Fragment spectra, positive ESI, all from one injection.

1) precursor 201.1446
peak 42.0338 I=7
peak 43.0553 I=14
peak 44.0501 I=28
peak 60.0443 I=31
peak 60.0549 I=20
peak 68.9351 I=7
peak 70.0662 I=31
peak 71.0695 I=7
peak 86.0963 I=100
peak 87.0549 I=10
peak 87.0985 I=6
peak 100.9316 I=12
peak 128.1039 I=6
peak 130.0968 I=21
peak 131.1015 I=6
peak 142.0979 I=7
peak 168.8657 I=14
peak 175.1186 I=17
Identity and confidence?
By mass alone: 130.0968 C5H12N3O+, 70.0662 C4H8N+, 43.0553 C3H7+. Commonly read as 70.0662 (proline immonium), though other structures fit.

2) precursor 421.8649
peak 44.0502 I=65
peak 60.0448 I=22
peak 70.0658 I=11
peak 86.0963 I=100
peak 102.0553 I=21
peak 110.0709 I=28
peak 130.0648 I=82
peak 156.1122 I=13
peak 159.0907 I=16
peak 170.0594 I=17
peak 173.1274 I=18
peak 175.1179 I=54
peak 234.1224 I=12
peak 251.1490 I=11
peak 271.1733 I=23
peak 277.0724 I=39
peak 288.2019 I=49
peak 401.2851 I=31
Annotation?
By mass alone: 130.0648 C9H8N+, 102.0553 C4H8NO2+, 86.0963 C5H12N+, 70.0658 C4H8N+, 60.0448 C2H6NO+, 44.0502 C2H6N+. Commonly read as 130.0648 (indole methylene), 86.0963 (leucine or isoleucine immonium), though other structures fit.

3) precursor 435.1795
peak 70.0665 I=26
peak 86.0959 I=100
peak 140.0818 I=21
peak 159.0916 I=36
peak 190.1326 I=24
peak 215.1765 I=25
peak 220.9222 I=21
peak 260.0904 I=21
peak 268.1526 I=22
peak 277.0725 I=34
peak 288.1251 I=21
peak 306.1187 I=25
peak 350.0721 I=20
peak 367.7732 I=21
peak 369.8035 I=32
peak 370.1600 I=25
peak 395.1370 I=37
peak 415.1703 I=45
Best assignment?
Losses from the precursor: HF to 415.1703. By mass alone: 86.0959 C5H12N+. Commonly read as 86.0959 (leucine or isoleucine immonium), though other structures fit.

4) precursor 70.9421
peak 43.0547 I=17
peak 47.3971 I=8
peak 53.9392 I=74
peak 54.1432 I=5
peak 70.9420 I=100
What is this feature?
Reads as inorganic or metal-containing ion.

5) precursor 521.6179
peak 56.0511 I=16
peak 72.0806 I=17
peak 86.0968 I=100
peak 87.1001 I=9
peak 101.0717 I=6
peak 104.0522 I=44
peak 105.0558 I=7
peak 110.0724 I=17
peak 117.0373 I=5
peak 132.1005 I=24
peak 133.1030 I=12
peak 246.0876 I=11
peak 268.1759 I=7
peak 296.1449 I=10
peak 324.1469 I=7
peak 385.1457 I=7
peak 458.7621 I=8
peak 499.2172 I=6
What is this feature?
By mass alone: 101.0717 C4H9N2O+, 86.0968 C5H12N+, 72.0806 C4H10N+. Commonly read as 86.0968 (leucine or isoleucine immonium), though other structures fit.

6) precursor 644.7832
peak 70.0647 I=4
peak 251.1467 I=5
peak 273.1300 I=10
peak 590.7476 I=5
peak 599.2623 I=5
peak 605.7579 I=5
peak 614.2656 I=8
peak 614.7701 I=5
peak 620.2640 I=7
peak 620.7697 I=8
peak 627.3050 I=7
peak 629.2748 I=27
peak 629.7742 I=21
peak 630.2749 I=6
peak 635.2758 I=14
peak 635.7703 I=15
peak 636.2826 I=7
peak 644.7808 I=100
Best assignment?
Losses from the precursor: CH2O to 614.7701, 3 H2O to 590.7476. By mass alone: 70.0647 C4H8N+. Commonly read as 70.0647 (proline immonium), though other structures fit.

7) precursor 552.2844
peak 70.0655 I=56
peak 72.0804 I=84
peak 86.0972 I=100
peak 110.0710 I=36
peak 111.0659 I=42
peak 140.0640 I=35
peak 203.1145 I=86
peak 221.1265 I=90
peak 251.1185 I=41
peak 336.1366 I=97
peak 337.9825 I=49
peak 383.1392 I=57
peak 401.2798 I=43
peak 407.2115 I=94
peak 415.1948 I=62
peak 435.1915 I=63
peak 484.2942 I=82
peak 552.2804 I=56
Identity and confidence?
By mass alone: 86.0972 C5H12N+, 72.0804 C4H10N+, 70.0655 C4H8N+. Commonly read as 86.0972 (leucine or isoleucine immonium), 70.0655 (proline immonium), though other structures fit.

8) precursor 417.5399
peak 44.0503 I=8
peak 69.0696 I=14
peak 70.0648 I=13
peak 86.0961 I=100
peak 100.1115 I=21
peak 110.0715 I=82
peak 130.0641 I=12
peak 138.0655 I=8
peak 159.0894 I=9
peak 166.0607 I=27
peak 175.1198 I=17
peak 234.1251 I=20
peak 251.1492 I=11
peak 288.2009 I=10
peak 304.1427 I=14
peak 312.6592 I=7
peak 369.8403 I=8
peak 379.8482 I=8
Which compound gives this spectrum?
By mass alone: 138.0655 C6H8N3O+, 100.1115 C6H14N+, 86.0961 C5H12N+, 70.0648 C4H8N+, 69.0696 C5H9+, 44.0503 C2H6N+. Commonly read as 86.0961 (leucine or isoleucine immonium), though other structures fit.

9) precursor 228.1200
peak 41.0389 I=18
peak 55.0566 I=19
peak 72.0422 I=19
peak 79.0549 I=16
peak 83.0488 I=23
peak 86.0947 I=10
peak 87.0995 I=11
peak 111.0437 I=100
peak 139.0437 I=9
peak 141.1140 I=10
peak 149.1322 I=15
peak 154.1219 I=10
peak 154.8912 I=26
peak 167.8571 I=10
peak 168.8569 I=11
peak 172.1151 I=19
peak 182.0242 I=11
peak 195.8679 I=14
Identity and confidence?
Losses from the precursor: C2H8NO4P to 87.0995. By mass alone: 41.0389 C3H5+.

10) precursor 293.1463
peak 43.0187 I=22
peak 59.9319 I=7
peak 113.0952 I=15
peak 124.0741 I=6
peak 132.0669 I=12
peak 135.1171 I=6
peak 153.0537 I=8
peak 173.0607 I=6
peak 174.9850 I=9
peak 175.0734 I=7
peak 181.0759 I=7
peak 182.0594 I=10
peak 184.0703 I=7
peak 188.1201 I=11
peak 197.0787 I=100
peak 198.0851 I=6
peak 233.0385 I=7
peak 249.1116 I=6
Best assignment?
By mass alone: 135.1171 C10H15+, 43.0187 C2H3O+.

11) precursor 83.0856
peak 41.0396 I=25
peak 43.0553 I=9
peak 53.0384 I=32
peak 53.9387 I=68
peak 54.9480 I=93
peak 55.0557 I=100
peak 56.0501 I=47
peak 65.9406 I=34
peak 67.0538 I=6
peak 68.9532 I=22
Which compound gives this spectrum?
Tentative composition C6H11+. This spectrum alone may not be enough to confirm it. Some main peaks are unassigned, so the spectrum may be mixed.

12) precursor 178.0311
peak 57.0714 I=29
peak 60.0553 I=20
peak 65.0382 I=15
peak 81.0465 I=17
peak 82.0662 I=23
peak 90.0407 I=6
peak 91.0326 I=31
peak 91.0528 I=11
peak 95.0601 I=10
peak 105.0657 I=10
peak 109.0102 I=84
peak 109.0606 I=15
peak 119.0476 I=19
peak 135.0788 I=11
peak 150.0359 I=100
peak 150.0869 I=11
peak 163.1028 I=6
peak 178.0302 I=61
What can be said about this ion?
Losses from the precursor: CO to 150.0359. By mass alone: 65.0382 C5H5+.

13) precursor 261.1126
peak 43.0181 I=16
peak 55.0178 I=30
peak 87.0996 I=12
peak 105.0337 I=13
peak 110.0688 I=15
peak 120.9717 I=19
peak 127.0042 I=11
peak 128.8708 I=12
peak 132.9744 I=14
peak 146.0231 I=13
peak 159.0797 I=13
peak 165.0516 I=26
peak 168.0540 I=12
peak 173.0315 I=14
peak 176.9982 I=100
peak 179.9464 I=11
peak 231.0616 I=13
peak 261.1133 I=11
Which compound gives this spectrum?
Tentative composition C15H17O4+. Some main peaks are unassigned, so the spectrum may be mixed.

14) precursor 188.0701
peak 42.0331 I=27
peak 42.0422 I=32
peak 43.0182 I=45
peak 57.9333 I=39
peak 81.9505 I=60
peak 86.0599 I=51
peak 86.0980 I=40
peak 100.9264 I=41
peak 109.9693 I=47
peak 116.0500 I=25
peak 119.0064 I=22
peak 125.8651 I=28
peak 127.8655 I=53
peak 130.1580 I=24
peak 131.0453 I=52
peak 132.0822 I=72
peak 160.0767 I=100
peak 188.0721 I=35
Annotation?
Tentative composition C11H10NO2+.

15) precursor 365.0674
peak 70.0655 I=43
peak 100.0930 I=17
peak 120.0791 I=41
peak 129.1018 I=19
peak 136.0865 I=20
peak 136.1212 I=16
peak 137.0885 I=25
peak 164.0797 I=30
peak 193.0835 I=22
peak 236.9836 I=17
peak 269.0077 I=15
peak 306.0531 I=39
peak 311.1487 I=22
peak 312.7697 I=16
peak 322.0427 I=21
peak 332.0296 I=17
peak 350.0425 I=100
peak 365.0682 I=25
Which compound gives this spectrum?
By mass alone: 70.0655 C4H8N+. Commonly read as 70.0655 (proline immonium), though other structures fit.

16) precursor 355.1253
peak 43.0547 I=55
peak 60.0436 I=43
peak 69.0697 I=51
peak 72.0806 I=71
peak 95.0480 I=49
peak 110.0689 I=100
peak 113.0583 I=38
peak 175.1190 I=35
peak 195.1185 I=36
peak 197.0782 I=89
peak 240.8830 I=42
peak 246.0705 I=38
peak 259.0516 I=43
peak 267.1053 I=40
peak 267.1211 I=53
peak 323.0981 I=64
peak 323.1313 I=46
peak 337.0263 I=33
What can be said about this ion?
Losses from the precursor: CH4O to 323.0981. By mass alone: 72.0806 C4H10N+, 69.0697 C5H9+, 60.0436 C2H6NO+, 43.0547 C3H7+.

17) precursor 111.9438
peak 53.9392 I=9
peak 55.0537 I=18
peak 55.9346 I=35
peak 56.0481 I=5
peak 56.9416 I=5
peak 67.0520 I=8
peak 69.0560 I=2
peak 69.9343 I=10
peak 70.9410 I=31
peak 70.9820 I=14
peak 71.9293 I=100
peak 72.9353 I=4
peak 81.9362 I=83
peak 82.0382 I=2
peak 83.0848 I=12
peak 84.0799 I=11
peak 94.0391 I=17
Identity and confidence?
Reads as inorganic or metal-containing ion.

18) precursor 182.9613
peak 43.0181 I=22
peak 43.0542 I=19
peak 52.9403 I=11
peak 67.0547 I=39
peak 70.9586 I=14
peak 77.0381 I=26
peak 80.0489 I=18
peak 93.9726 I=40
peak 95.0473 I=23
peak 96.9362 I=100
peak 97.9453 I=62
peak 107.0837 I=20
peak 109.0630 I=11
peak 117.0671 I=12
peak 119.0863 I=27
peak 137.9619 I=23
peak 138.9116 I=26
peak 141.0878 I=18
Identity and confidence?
By mass alone: 43.0181 C2H3O+.

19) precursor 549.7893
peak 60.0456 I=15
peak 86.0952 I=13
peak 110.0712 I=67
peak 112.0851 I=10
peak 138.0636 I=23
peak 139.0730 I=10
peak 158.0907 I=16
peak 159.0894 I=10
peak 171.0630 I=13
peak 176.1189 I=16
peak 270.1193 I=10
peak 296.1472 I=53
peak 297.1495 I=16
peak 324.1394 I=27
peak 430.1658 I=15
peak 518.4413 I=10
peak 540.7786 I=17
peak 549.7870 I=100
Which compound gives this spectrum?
By mass alone: 86.0952 C5H12N+. Commonly read as 86.0952 (leucine or isoleucine immonium), though other structures fit.

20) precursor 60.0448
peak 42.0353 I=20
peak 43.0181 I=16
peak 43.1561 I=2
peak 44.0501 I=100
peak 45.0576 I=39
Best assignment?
The ion is C2H6NO+.

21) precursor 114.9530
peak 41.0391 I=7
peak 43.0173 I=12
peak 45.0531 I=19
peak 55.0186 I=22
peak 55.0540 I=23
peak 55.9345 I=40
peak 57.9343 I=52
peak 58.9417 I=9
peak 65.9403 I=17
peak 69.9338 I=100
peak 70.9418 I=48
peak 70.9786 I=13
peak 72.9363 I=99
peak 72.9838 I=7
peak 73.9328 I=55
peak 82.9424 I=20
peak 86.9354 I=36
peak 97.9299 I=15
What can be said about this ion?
Reads as inorganic or metal-containing ion.

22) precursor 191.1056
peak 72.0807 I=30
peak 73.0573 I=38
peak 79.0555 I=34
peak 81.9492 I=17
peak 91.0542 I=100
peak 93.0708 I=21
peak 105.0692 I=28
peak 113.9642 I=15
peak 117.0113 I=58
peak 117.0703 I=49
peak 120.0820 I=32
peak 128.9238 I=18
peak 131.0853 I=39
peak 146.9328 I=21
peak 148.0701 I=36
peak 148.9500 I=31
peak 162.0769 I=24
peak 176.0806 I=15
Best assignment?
Losses from the precursor: C2H4O2 to 131.0853. By mass alone: 131.0853 C10H11+, 117.0703 C9H9+, 93.0708 C7H9+, 91.0542 C7H7+, 72.0807 C4H10N+. Commonly read as 91.0542 (benzyl or tropylium), though other structures fit.

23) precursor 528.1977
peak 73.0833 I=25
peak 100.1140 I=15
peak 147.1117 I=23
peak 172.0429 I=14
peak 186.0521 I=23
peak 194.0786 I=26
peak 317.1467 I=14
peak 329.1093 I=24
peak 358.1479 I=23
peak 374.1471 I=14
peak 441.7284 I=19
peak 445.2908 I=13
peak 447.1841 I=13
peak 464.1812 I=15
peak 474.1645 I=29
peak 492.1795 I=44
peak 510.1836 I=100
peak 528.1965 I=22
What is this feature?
Losses from the precursor: H2O to 510.1836, 3 H2O to 474.1645, CH2O2 + H2O to 464.1812. By mass alone: 147.1117 C6H15N2O2+.

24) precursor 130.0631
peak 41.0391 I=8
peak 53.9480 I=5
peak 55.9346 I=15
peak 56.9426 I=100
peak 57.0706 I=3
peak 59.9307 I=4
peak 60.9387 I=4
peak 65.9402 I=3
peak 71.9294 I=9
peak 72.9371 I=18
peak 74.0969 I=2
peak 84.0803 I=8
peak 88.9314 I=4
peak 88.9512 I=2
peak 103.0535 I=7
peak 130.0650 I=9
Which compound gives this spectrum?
By mass alone: 103.0535 C8H7+, 41.0391 C3H5+.

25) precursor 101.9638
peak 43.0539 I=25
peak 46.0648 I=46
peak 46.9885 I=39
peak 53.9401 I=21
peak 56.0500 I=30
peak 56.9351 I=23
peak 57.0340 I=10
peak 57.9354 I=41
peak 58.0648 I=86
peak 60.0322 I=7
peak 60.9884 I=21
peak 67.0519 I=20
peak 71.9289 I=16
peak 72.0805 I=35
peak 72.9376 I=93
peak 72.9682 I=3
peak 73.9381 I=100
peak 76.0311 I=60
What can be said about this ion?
Unassigned.

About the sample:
Source: Homo sapiens
MS platform: 6545 Q-TOF LC/MS
Study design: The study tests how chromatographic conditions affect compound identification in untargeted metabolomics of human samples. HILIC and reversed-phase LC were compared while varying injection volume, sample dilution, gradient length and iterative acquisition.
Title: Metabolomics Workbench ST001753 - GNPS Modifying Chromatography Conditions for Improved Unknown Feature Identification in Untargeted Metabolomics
Keywords: GNPS
Accession: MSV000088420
